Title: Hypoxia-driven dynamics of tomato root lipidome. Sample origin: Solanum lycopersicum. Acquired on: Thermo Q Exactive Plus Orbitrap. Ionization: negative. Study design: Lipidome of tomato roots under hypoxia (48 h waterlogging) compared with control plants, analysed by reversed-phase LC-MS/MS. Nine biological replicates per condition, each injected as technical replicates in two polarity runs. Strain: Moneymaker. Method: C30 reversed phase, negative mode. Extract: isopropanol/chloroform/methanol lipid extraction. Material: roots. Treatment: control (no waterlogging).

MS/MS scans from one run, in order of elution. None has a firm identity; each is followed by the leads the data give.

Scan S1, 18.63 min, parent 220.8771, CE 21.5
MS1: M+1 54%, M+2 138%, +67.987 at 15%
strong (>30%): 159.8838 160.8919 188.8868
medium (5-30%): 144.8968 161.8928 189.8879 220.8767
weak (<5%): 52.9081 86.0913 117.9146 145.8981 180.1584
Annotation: Reads as inorganic or metal-containing ion. Estimated probability 0.80.

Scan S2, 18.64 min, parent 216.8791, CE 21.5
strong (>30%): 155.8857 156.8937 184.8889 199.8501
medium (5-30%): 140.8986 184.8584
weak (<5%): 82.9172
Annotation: Reads as inorganic or metal-containing ion. Estimated probability 0.80.

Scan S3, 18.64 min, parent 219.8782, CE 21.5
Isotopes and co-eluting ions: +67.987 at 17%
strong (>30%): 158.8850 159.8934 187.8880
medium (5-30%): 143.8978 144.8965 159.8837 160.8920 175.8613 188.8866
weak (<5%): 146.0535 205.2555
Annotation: Reads as inorganic or metal-containing ion. Estimated probability 0.80.

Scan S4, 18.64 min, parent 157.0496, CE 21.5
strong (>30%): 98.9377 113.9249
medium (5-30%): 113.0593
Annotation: Reads as inorganic or metal-containing ion. Estimated probability 0.80. The spectrum may be mixed.

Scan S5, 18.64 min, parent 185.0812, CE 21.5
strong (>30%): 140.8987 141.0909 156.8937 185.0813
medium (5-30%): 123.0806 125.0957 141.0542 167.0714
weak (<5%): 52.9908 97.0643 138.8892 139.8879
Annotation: Precursor loses CO2 to 141.0909. The spectrum may be mixed.

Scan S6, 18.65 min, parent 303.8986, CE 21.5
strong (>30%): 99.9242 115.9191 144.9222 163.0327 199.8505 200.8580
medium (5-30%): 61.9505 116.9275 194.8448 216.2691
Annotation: Reads as inorganic or metal-containing ion. Estimated probability 0.80.

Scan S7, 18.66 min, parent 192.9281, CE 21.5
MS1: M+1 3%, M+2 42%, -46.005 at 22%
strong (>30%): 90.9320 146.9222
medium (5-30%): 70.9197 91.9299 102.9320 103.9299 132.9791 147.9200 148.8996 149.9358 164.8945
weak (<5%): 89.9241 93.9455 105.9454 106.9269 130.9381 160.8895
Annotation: Reads as inorganic or metal-containing ion. Estimated probability 0.80.

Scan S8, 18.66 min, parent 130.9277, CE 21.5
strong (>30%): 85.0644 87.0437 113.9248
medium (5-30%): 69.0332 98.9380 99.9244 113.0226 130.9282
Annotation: Reads as inorganic or metal-containing ion. Estimated probability 0.80. The spectrum may be mixed.

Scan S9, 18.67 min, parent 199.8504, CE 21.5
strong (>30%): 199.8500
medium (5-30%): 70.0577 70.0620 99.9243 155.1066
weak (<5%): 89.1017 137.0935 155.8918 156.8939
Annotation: Reads as inorganic or metal-containing ion. This scan alone may not settle the call. Estimated probability 0.78.

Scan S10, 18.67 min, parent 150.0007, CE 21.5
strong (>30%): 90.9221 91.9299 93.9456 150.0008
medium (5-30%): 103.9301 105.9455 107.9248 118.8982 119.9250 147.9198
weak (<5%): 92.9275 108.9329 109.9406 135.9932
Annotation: Reads as inorganic or metal-containing ion. Estimated probability 0.80. The spectrum may be mixed.

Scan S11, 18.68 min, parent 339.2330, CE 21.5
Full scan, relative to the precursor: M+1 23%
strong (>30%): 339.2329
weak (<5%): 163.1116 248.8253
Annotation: Ion formula C23H31O2-; adduct and structure open.

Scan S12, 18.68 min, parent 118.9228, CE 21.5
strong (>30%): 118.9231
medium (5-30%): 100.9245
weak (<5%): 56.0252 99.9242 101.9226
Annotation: Reads as inorganic or metal-containing ion. Estimated probability 0.80. The spectrum may be mixed.

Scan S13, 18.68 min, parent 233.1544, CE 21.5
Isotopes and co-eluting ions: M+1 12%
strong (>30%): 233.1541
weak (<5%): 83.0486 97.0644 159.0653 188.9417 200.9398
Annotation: Reads as inorganic or metal-containing ion. This scan alone may not settle the call. Estimated probability 0.78.

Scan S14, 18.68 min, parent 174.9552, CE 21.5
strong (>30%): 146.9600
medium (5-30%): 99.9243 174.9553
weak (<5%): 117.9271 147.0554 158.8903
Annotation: Reads as inorganic or metal-containing ion. Estimated probability 0.80.

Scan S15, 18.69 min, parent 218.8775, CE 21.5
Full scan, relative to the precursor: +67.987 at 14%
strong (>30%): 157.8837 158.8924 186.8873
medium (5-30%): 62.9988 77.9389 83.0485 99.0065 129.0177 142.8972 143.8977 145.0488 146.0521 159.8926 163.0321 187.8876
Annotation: Reads as inorganic or metal-containing ion. Estimated probability 0.80.

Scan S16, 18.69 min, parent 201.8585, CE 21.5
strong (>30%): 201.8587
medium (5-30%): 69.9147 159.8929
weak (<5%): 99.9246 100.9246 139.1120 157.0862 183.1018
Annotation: Reads as inorganic or metal-containing ion. Estimated probability 0.80.
